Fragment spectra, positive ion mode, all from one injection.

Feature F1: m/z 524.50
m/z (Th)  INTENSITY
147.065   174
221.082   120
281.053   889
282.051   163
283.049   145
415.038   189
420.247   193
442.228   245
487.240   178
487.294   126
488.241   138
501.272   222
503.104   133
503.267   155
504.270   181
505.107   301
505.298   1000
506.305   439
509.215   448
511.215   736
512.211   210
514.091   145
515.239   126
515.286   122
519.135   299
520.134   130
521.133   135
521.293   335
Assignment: Reads as siloxane background ion. This scan alone may not settle the call. Estimated probability 0.93. RT 6.7 min.

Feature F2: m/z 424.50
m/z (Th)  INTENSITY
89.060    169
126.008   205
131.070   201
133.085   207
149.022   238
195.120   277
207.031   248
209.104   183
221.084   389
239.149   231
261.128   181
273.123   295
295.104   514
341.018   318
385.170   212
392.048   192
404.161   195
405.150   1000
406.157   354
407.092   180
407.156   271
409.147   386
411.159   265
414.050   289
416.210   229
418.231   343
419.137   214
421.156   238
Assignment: Reads as siloxane background ion. This scan alone may not settle the call. Estimated probability 0.93. RT 6.7 min.

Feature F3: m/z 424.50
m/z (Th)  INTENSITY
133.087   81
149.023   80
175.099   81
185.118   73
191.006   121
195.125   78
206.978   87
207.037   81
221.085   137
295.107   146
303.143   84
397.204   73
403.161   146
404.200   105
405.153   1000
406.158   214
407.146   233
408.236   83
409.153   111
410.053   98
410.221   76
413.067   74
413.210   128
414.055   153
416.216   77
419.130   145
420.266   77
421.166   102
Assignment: Reads as siloxane background ion. This scan alone may not settle the call. Estimated probability 0.93. RT 6.8 min.

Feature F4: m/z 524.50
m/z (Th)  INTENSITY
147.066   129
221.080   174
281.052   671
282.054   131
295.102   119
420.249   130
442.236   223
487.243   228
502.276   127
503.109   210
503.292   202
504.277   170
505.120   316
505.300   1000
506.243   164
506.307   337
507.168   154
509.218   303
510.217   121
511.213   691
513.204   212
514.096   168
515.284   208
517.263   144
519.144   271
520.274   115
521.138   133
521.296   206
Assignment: Reads as siloxane background ion. This scan alone may not settle the call. Estimated probability 0.93. RT 6.8 min.

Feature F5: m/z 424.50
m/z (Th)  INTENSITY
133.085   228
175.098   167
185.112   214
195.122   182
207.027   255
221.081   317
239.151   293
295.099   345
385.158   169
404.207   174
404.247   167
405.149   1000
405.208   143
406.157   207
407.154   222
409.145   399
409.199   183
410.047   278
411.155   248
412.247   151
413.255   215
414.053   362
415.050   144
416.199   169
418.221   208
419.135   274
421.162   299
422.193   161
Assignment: Reads as siloxane background ion. This scan alone may not settle the call. Estimated probability 0.93. RT 6.7 min.

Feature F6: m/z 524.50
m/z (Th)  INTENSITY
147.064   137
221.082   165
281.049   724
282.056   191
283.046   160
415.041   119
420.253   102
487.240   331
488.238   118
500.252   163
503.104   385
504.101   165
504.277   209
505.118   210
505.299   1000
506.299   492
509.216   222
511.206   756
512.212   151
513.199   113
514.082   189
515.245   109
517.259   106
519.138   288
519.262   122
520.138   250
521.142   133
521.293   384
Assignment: Reads as siloxane background ion. This scan alone may not settle the call. Estimated probability 0.93. RT 6.7 min.

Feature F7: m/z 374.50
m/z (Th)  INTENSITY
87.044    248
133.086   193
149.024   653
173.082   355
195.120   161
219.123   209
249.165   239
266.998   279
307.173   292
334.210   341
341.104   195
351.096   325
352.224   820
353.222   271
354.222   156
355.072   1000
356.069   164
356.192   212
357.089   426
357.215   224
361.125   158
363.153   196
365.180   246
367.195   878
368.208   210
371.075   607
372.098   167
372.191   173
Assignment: Reads as siloxane background ion. This scan alone may not settle the call. Estimated probability 0.93. RT 6.7 min.

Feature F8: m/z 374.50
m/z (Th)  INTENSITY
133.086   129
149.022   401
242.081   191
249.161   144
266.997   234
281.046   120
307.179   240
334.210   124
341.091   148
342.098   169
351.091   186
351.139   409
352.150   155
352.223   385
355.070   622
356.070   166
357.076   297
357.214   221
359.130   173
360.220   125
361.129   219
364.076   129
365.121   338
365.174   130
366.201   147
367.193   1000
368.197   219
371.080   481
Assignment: Reads as siloxane background ion. This scan alone may not settle the call. Estimated probability 0.93. RT 6.8 min.

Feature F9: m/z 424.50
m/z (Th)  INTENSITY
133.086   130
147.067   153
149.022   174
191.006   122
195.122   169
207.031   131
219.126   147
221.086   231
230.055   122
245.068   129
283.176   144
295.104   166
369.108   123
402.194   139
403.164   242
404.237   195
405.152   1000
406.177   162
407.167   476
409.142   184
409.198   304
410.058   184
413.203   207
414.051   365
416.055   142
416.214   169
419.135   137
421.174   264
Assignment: Reads as siloxane background ion. This scan alone may not settle the call. Estimated probability 0.93. RT 6.8 min.

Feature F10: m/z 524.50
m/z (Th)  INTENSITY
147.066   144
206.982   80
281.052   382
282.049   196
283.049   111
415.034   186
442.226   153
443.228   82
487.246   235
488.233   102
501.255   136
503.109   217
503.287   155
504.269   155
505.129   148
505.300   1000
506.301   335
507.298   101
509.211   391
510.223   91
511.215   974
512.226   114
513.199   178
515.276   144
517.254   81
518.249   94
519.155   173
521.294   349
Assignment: Reads as siloxane background ion. This scan alone may not settle the call. Estimated probability 0.93. RT 6.8 min.

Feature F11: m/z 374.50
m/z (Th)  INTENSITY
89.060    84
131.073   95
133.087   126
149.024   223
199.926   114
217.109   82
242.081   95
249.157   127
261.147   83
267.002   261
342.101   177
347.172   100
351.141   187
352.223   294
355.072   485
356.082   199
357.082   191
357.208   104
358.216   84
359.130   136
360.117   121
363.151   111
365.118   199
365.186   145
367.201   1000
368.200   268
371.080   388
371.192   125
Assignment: Reads as siloxane background ion. This scan alone may not settle the call. Estimated probability 0.93. RT 6.8 min.

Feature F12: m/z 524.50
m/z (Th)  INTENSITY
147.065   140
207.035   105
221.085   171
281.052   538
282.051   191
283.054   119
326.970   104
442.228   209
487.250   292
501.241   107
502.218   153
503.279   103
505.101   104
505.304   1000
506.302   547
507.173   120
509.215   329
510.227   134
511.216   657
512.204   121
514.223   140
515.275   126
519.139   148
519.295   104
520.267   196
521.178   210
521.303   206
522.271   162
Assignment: Reads as siloxane background ion. This scan alone may not settle the call. Estimated probability 0.93. RT 6.8 min.

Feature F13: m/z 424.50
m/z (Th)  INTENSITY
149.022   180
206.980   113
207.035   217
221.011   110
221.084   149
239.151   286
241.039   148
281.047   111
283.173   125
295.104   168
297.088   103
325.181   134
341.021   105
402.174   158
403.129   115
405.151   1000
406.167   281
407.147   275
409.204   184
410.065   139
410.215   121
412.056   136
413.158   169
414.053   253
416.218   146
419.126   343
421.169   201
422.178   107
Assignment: Reads as siloxane background ion. This scan alone may not settle the call. Estimated probability 0.93. RT 6.8 min.

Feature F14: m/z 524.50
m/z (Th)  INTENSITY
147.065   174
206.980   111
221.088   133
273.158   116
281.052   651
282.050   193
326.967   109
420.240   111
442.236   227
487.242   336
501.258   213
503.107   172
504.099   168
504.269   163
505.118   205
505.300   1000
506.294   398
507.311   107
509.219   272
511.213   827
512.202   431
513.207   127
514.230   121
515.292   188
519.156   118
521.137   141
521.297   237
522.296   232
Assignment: Reads as siloxane background ion. This scan alone may not settle the call. Estimated probability 0.93. RT 6.8 min.

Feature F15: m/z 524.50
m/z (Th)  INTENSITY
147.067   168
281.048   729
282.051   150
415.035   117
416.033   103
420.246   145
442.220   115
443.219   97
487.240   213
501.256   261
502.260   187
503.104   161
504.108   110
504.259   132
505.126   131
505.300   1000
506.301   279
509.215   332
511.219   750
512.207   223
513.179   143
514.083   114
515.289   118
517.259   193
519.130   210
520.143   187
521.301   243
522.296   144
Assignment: Reads as siloxane background ion. This scan alone may not settle the call. Estimated probability 0.93. RT 6.8 min.

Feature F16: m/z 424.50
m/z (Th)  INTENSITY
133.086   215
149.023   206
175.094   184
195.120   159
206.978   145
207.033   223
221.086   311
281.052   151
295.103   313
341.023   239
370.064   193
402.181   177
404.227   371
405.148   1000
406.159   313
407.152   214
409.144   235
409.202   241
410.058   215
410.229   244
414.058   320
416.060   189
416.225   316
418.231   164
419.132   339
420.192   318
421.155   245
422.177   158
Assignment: Reads as siloxane background ion. This scan alone may not settle the call. Estimated probability 0.93. RT 6.8 min.

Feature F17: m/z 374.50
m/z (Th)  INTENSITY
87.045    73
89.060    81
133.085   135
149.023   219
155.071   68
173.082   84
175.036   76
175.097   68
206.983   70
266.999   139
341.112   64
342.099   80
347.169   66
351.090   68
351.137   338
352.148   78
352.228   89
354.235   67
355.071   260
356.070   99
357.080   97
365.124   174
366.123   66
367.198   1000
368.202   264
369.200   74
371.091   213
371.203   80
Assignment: Reads as siloxane background ion. This scan alone may not settle the call. Estimated probability 0.93. RT 6.8 min.

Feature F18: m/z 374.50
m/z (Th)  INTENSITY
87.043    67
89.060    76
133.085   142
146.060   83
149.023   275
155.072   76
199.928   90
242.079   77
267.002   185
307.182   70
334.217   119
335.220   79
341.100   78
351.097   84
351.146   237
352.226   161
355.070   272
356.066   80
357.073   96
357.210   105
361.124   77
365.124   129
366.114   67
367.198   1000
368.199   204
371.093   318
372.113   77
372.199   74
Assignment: Reads as siloxane background ion. This scan alone may not settle the call. Estimated probability 0.93. RT 6.8 min.

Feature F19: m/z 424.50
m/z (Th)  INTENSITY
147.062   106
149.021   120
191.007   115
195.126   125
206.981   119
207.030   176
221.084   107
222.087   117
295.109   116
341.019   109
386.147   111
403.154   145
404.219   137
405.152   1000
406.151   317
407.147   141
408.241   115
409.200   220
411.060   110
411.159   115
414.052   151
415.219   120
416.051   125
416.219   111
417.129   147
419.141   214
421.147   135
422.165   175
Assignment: Reads as siloxane background ion. This scan alone may not settle the call. Estimated probability 0.93. RT 6.8 min.

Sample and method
Sample origin: Homo sapiens
Acquired on: TripleTOF 5600+
Sample: clinical group: NASH with hepatocellular carcinoma; material: serum; method: SWATH positive mode
Dataset: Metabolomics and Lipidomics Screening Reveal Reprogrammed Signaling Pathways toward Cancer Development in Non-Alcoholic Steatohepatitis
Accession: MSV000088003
